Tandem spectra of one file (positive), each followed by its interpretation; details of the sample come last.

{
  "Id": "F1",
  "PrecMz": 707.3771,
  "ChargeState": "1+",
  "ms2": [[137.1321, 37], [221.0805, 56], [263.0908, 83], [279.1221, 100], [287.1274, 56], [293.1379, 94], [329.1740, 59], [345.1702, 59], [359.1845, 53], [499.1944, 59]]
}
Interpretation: Tentative formulas, best first: C41H55O10+, score 0.72. If right, neutral C41H54O10, [M+H]+. Under C41H55O10+: assigned ions: 499.1944 C27H31O9+, 359.1845 C21H27O5+, 345.1702 C20H25O5+, 329.1740 C20H25O4+, 293.1379 C16H21O5+, 287.1274 C17H19O4+, 279.1221 C15H19O5+, 263.0908 C14H15O5+, 221.0805 C12H13O4+, 137.1321 C10H17+. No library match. tR 7.8 min.

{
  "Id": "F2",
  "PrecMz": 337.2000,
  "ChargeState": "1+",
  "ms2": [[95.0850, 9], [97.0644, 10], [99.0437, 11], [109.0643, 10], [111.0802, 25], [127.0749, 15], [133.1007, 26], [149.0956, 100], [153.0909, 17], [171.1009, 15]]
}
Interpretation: Best ion formula, uncertain: C19H29O5+. This spectrum alone may not be enough to confirm it. tR 7.8 min.
Peak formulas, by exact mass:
  171.1009: C9H15O3+
  153.0909: C9H13O2+
  149.0956: C10H13O+
  133.1007: C10H13+
  127.0749: C7H11O2+
  111.0802: C7H11O+
  109.0643: C7H9O+
  99.0437: C5H7O2+
  97.0644: C6H9O+
  95.0850: C7H11+

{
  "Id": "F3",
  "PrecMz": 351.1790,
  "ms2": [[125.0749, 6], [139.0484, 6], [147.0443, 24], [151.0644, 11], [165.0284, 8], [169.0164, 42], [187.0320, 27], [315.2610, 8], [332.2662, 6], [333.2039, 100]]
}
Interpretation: Ion formula C19H27O6+; adduct and structure open. A better scan would help confirm this. Much of the strong signal is not assigned to this ion. tR 7.9 min.

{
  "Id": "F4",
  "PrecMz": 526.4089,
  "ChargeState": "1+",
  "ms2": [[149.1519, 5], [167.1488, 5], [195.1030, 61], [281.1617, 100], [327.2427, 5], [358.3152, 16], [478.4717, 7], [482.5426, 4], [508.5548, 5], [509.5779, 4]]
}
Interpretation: Ion formula C30H56NO6+; adduct and structure open. A better scan would help confirm this. tR 7.9 min.
Peak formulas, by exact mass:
  281.1617: C15H23NO4+•
  195.1030: C14H13N+•

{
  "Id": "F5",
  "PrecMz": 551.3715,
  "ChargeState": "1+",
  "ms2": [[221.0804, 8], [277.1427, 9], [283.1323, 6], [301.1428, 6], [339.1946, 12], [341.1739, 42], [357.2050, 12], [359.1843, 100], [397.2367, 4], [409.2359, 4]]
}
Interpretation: C35H51O5+; most likely C35H50O5 as [M+H]+. No structure assigned. Class: Prenol lipids. tR 7.9 min.
Peak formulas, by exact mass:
  409.2359: C26H33O4+
  397.2367: C25H33O4+
  359.1843: C21H27O5+
  357.2050: C22H29O4+
  341.1739: C21H25O4+
  339.1946: C22H27O3+
  301.1428: C18H21O4+
  283.1323: C18H19O3+
  277.1427: C16H21O4+
  221.0804: C12H13O4+

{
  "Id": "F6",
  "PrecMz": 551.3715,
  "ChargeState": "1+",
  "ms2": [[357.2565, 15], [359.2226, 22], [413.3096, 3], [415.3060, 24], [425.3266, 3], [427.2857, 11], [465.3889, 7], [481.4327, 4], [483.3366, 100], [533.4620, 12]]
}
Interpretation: Best ion formula, uncertain: C35H51O5+. A better scan would help confirm this. Much of the strong signal is not assigned to this ion. tR 7.9 min.

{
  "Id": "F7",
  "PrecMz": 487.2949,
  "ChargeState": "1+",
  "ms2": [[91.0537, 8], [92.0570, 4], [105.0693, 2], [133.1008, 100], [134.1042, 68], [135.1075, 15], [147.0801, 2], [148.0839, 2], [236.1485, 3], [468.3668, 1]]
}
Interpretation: Low-mass fragments fit 133.1008 C10H13+, 91.0537 C7H7+. Tentative formulas, best first: C31H39N2O3+, score 0.12. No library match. tR 7.9 min.

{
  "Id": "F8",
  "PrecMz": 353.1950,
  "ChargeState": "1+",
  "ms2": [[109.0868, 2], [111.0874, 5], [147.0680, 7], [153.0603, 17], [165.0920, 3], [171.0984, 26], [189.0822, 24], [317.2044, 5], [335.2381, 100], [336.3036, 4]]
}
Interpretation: Ion formula C19H29O6+; adduct and structure open. A better scan would help confirm this. Much of the strong signal is not assigned to this ion. tR 8.0 min.

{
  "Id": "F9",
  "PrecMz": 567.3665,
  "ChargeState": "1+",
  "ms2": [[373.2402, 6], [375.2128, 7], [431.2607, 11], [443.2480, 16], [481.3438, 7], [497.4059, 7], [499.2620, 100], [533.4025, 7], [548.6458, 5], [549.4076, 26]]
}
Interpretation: Ion formula C35H51O6+; adduct and structure open. A better scan would help confirm this. Much of the strong signal is not assigned to this ion. tR 8.0 min.

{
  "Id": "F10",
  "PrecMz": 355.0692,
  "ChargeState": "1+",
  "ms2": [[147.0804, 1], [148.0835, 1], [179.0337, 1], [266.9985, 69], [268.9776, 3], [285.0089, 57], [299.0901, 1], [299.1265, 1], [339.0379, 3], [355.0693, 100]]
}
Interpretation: Likely siloxane background ion. tR 8.0 min.

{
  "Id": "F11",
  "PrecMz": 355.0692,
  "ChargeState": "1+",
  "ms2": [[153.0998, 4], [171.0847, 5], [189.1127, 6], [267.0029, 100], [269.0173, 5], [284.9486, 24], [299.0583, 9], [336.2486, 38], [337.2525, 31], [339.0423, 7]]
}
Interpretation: Likely siloxane background ion. A better scan would help confirm this. tR 8.0 min.

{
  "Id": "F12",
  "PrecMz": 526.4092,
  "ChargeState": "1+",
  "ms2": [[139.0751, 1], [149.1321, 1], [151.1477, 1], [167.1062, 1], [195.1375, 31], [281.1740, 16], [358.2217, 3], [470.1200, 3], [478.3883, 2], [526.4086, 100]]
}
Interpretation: Best ion formula, uncertain: C30H56NO6+. tR 8.0 min.
Peak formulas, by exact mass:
  526.4086: C30H56NO6+ (precursor)
  478.3883: C29H52NO4+
  358.2217: C18H32NO6+
  281.1740: C16H25O4+
  195.1375: C12H19O2+
  151.1477: C11H19+

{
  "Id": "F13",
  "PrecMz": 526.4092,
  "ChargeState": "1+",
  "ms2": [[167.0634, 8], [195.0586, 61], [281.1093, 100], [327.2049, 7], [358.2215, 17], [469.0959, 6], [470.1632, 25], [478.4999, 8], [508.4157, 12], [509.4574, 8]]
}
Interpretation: Ion formula C30H56NO6+; adduct and structure open. A better scan would help confirm this. Much of the strong signal is not assigned to this ion. tR 8.0 min.

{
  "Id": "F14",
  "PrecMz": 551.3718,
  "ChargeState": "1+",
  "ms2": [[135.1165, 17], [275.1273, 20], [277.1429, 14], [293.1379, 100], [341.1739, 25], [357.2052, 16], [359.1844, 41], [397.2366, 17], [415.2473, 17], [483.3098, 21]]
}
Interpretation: Best ion formula, uncertain: C35H51O5+. Class: Prenol lipids. tR 8.0 min.
Peak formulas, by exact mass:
  483.3098: C30H43O5+
  415.2473: C25H35O5+
  397.2366: C25H33O4+
  359.1844: C21H27O5+
  357.2052: C22H29O4+
  341.1739: C21H25O4+
  293.1379: C16H21O5+
  277.1429: C16H21O4+
  275.1273: C16H19O4+
  135.1165: C10H15+

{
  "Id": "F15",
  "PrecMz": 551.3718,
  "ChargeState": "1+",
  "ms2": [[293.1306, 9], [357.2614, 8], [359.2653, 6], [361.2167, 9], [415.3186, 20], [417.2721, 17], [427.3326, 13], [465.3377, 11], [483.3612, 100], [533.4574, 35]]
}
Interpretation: Best ion formula, uncertain: C35H51O5+. A better scan would help confirm this. tR 8.0 min.

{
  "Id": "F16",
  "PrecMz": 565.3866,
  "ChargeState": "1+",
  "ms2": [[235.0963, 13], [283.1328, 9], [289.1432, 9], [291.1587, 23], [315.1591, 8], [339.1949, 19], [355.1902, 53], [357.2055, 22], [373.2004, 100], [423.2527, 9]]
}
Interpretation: Best ion formula, uncertain: C36H53O5+. Class: Prenol lipids. tR 8.0 min.
Peak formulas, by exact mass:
  423.2527: C27H35O4+
  373.2004: C22H29O5+
  357.2055: C22H29O4+
  355.1902: C22H27O4+
  339.1949: C22H27O3+
  315.1591: C19H23O4+
  291.1587: C17H23O4+
  289.1432: C17H21O4+
  283.1328: C18H19O3+
  235.0963: C13H15O4+

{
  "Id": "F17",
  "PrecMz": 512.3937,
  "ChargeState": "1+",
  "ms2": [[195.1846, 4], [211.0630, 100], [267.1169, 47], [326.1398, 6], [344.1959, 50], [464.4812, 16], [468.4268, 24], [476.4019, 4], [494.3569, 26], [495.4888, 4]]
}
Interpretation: Best ion formula, uncertain: C29H54NO6+. A better scan would help confirm this. tR 8.1 min.

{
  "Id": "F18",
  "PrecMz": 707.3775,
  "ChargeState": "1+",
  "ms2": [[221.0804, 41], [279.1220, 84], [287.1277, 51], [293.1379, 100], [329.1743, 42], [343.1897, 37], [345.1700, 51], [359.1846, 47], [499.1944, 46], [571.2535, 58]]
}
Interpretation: Tentative formulas, best first: C41H55O10+, score 0.71. If right, neutral C41H54O10, [M+H]+. Under C41H55O10+: fragment formulas: 571.2535 C31H39O10+, 499.1944 C27H31O9+, 359.1846 C21H27O5+, 345.1700 C20H25O5+, 343.1897 C21H27O4+, 329.1743 C20H25O4+, 293.1379 C16H21O5+, 287.1277 C17H19O4+, 279.1220 C15H19O5+, 221.0804 C12H13O4+. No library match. tR 8.1 min.

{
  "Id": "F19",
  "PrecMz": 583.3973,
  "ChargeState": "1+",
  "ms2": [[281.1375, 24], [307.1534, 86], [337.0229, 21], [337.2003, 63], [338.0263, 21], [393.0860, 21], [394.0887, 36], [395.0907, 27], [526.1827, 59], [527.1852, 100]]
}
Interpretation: C36H55O6+; most likely C36H54O6 as [M+H]+. No structure assigned. tR 8.1 min.

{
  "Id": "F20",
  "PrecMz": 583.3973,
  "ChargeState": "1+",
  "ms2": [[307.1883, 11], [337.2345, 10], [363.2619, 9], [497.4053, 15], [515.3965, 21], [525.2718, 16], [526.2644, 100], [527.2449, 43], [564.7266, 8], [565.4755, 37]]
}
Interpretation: Best ion formula, uncertain: C36H55O6+. A better scan would help confirm this. Much of the strong signal is not assigned to this ion. tR 8.1 min.

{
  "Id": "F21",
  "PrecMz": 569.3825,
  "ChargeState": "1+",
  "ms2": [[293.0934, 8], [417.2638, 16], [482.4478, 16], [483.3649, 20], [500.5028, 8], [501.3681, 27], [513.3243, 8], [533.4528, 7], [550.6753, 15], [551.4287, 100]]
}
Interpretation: Ion formula C35H53O6+; adduct and structure open. A better scan would help confirm this. Much of the strong signal is not assigned to this ion. tR 8.1 min.

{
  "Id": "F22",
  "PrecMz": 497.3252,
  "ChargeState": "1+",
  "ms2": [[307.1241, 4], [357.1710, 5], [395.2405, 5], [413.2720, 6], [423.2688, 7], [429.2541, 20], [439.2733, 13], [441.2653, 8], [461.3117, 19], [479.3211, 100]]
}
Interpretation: Best ion formula, uncertain: C31H45O5+. A better scan would help confirm this. tR 8.1 min.

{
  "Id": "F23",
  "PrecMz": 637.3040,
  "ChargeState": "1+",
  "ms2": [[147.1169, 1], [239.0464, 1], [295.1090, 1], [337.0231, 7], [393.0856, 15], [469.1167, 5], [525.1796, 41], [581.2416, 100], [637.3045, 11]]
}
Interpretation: Mass differences fit C4H8 to 581.2416. Tentative formulas, best first: C29H49O15+, score 0.84. If right, neutral C29H48O15, [M+H]+. Under C29H49O15+: peaks explained: 581.2416 C25H41O15+, 525.1796 C21H33O15+, 469.1167 C17H25O15+, 393.0856 C11H21O15+, 337.0231 C7H13O15+. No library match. tR 8.1 min.

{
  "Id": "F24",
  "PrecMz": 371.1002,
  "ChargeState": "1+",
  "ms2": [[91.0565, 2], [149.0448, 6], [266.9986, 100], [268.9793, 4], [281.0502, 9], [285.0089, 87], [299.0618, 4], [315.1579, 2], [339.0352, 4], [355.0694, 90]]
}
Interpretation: Likely siloxane background ion. A better scan would help confirm this. tR 8.2 min.

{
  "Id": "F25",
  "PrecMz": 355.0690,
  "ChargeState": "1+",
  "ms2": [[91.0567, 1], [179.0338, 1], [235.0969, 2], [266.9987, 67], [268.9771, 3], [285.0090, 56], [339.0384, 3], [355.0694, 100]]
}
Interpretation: Likely siloxane background ion. tR 8.2 min.

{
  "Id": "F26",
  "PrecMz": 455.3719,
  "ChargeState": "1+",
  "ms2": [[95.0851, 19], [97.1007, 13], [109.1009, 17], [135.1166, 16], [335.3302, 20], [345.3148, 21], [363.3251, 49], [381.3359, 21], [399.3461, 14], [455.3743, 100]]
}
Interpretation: Best ion formula, uncertain: C27H51O5+. tR 8.2 min.
Peak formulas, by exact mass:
  455.3743: C27H51O5+ (precursor)
  399.3461: C24H47O4+
  381.3359: C24H45O3+
  363.3251: C24H43O2+
  345.3148: C24H41O+
  335.3302: C23H43O+
  135.1166: C10H15+
  109.1009: C8H13+
  97.1007: C7H13+
  95.0851: C7H11+

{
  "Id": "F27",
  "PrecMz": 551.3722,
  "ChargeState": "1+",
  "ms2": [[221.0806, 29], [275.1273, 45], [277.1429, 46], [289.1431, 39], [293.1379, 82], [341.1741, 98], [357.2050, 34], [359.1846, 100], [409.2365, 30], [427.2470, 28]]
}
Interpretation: Best ion formula, uncertain: C35H51O5+. Class: Prenol lipids. tR 8.2 min.
Peak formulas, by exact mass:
  427.2470: C26H35O5+
  409.2365: C26H33O4+
  359.1846: C21H27O5+
  357.2050: C22H29O4+
  341.1741: C21H25O4+
  293.1379: C16H21O5+
  289.1431: C17H21O4+
  277.1429: C16H21O4+
  275.1273: C16H19O4+
  221.0806: C12H13O4+

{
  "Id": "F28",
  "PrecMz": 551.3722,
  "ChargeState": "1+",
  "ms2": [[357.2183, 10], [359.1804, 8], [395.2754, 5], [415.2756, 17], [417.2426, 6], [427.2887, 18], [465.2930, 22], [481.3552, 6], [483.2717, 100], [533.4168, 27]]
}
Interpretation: Best ion formula, uncertain: C35H51O5+. A better scan would help confirm this. Much of the strong signal is not assigned to this ion. tR 8.2 min.

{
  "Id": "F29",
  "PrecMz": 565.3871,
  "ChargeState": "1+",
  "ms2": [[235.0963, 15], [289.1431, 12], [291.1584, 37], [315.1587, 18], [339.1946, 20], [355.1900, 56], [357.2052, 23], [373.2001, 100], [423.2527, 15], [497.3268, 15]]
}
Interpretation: Best ion formula, uncertain: C36H53O5+. Class: Prenol lipids. tR 8.2 min.
Peak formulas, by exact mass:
  497.3268: C31H45O5+
  423.2527: C27H35O4+
  373.2001: C22H29O5+
  357.2052: C22H29O4+
  355.1900: C22H27O4+
  339.1946: C22H27O3+
  315.1587: C19H23O4+
  291.1584: C17H23O4+
  289.1431: C17H21O4+
  235.0963: C13H15O4+

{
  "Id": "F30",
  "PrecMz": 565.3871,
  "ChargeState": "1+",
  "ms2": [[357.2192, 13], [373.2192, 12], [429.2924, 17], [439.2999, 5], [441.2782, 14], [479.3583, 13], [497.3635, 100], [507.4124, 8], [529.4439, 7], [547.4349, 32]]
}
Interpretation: Best ion formula, uncertain: C36H53O5+. A better scan would help confirm this. Much of the strong signal is not assigned to this ion. tR 8.2 min.

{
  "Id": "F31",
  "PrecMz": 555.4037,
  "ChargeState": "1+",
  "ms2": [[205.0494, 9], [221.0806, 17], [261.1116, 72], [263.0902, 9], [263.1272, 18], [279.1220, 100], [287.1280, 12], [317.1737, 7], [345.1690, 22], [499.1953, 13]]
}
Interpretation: Best ion formula, uncertain: C35H55O5+. tR 8.2 min.
Peak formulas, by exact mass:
  345.1690: C20H25O5+
  317.1737: C19H25O4+
  287.1280: C17H19O4+
  279.1220: C15H19O5+
  263.1272: C15H19O4+
  263.0902: C14H15O5+
  261.1116: C15H17O4+
  221.0806: C12H13O4+
  205.0494: C11H9O4+

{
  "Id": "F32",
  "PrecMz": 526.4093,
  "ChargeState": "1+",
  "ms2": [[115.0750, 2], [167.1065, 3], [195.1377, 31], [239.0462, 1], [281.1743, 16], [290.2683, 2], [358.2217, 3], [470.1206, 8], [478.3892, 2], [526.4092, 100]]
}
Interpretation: Best ion formula, uncertain: C30H56NO6+. tR 8.2 min.
Peak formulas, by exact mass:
  526.4092: C30H56NO6+ (precursor)
  478.3892: C29H52NO4+
  358.2217: C18H32NO6+
  290.2683: C16H36NO3+
  281.1743: C16H25O4+
  195.1377: C12H19O2+
  167.1065: C10H15O2+
  115.0750: C6H11O2+

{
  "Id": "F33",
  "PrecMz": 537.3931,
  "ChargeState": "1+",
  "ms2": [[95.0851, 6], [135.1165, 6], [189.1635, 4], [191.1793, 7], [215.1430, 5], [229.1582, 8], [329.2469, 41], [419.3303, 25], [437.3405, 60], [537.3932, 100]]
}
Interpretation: C35H53O4+; most likely C35H56O6 as [M+H-2H2O]+. No structure assigned. tR 8.2 min.
Peak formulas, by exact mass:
  537.3932: C35H53O4+ (precursor)
  437.3405: C30H45O2+
  419.3303: C30H43O+
  329.2469: C22H33O2+
  229.1582: C16H21O+
  215.1430: C15H19O+
  191.1793: C14H23+
  189.1635: C14H21+
  135.1165: C10H15+
  95.0851: C7H11+

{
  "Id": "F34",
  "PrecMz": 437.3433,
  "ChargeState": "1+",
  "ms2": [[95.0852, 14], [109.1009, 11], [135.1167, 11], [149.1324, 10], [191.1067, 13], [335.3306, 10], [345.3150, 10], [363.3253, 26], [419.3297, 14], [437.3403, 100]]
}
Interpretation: Low-mass fragments fit 149.1324 C11H17+, 135.1167 C10H15+, 109.1009 C8H13+, 95.0852 C7H11+. No formula scored well. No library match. tR 8.2 min.

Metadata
Source given for the study: soil microbial community
Instrument: LTQ Orbitrap Velos Pro
Sample: time: 20 min after wet-up; method: LC-MS/MS positive mode, reversed-phase lipidomics; material: arid grassland soil; treatment: rewetting with water to 19% gravimetric water
Title: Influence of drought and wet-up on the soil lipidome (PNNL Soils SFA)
Tags: soil lipidomics, drought, wet-up
